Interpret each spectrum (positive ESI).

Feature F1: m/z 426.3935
**+++ [>20%]** 426.397 [precursor], 368.388 [C24H50NO+ loss of C2H2O2]
**++ [5-20%]** 408.385 [C26H50NO2+ loss of H2O], 59.063
**+ [<5%]** 282.308, 284.294 [C18H38NO+], 338.337, 408.461, 338.375, 280.296, 409.412, 409.392, 282.328, 408.433, 366.368, 296.336, 59.088, 184.128, 298.310 [C19H40NO+], 408.414, 391.367, 280.319, 408.450, 85.105, 130.124, 270.313, 109.104, 391.379, 219.208
Call: Composition C26H52NO3+; not identified further. This scan alone may not settle the call. Observed at 5.2 min.

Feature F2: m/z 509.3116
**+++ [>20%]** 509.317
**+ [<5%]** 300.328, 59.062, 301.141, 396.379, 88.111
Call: Composition C30H47NaO3P+; not identified further. Another ion of the same compound would help confirm this. Observed at 5.0 min.

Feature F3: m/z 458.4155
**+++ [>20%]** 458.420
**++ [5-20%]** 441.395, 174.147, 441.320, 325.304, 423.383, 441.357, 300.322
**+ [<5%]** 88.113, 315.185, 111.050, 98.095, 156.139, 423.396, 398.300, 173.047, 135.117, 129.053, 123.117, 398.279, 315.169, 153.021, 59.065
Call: Tentative composition C27H56NO4+. This scan alone may not settle the call. Observed at 5.0 min.

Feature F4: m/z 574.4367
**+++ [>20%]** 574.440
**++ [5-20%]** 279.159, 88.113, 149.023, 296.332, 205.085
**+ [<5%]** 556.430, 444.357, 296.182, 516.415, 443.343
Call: Losses from the precursor: H2O to 556.430. Small ions: 88.113 C5H14N+. Observed at 5.0 min.

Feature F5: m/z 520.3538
**+++ [>20%]** 503.326 [C30H48O4P+ loss of NH3], 447.267 [C26H40O4P+ loss of C4H11N], 391.204 [C22H32O4P+]
**++ [5-20%]** 88.112, 307.113, 335.139 [C18H24O4P+], 363.170 [C20H28O4P+]
**+ [<5%]** 251.051, 102.128, 129.104, 419.236
Call: Ion C30H51NO4P+, likely [M+NH4]+ of C30H47O4P; structure open. Observed at 5.1 min.
Structure candidates for C30H47O4P [M+NH4]+, most likely first: bis(2,4-ditert-butylphenyl) ethyl phosphate, CCOP(=O)(Oc1ccc(C(C)(C)C)cc1C(C)(C)C)Oc1ccc(C(C)(C)C)cc1C(C)(C)C, p=46%; bis(4-nonylphenyl) hydrogen phosphate, CCCCCCCCCc1ccc(OP(=O)(O)Oc2ccc(CCCCCCCCC)cc2)cc1, p=4%; other, p=50%

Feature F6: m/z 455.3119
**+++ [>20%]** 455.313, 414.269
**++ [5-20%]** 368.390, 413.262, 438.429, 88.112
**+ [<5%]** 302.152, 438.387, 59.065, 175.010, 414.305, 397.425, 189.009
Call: Composition C27H44NaO4+; not identified further. Another ion of the same compound would help confirm this. Observed at 5.1 min.

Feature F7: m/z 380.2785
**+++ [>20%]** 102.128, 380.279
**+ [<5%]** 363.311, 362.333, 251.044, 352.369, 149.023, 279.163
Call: Small ions: 102.128 C6H16N+. Ranked ion formulas (unconfirmed): C22H38NO4+ (46% of fragment height). Observed at 5.0 min.

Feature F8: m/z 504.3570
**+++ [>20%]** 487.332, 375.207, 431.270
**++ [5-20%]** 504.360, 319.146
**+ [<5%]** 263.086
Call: Losses from the precursor: NH3 to 487.332. Ranked ion formulas (unconfirmed): C32H46N3O2+ (100% of fragment height). Under C32H46N3O2+: assigned ions: 487.332 C32H43N2O2+, 431.270 C28H35N2O2+, 375.207 C24H27N2O2+, 319.146 C20H19N2O2+, 263.086 C21H11+. Observed at 5.0 min.

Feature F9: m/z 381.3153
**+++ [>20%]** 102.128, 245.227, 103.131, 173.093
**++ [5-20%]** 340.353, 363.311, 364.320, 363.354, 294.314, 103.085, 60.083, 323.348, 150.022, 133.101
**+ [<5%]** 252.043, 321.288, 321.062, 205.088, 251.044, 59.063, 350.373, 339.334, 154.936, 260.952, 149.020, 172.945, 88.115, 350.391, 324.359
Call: Small ions: 133.101 C10H13+, 103.085 C4H11N2O+, 102.128 C6H16N+. Observed at 5.0 min.

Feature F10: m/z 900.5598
**+++ [>20%]** 623.502, 900.558 [precursor]
**++ [5-20%]** 883.532 [C47H80O13P+ loss of NH3]
Call: Ion C47H83NO13P+, likely [M+NH4]+ of C47H79O13P; structure open. Likely class: Glycerophospholipids. Observed at 5.2 min.

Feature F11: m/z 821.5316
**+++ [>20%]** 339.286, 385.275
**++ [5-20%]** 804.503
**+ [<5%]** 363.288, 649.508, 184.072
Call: Tentative composition C46H78O10P+. Observed at 5.1 min.

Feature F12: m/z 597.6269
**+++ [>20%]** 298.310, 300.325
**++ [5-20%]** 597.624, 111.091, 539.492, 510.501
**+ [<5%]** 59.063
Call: Small ions: 111.091 C6H11N2+. Ranked ion formulas (unconfirmed): C38H81N2O2+ (74% of fragment height). Observed at 5.0 min.

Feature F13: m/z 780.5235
**+++ [>20%]** 682.563 [C40H76NO7+ loss of H2O4S], 780.527 [precursor], 264.270 [C18H34N+]
**++ [5-20%]** 520.511 [C34H66NO2+], 700.580, 700.547, 639.486
**+ [<5%]** 502.494 [C34H64NO+], 762.523, 538.528, 481.424, 184.073
Call: [M+H]+ of C40H77NO11S; a weak lead is CCCCCCCCCCCCCC=CC(O)C(COC1OC(CO)C(O)C(O)C1OS(=O)(=O)O)NC(=O)CCCCCCCCCCCCCCC or something close to it. Likely class: Sphingolipids. Observed at 5.0 min.

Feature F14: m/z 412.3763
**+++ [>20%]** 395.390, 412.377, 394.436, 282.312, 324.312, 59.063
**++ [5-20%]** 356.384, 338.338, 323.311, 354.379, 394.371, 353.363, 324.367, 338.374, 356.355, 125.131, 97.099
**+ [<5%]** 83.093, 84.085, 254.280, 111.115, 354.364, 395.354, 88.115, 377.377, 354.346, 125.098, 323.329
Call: Tentative composition C25H50NO3+. This scan alone may not settle the call. Observed at 5.1 min.

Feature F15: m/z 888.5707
**+++ [>20%]** 389.304 [C25H41O3+], 888.568 [precursor], 385.273, 871.551 [C50H80O10P+ loss of NH3]
**++ [5-20%]** 853.542 [C50H78O9P+ loss of H2O + NH3], 611.502, 871.511, 387.282, 700.513
**+ [<5%]** 699.518, 741.456, 699.543
Call: Tentative composition C50H83NO10P+. Observed at 5.2 min.

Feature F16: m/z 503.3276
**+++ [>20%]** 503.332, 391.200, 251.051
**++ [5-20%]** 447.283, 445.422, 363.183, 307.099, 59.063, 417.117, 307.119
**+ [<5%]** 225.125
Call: Composition C30H48O4P+; not identified further. This scan alone may not settle the call. Observed at 5.1 min.

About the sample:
Organism or sample type: Mus musculus
Strain: C57BL/6
Material: dorsal root ganglia
Treatment: control diet
Time: 16 weeks of age
Study: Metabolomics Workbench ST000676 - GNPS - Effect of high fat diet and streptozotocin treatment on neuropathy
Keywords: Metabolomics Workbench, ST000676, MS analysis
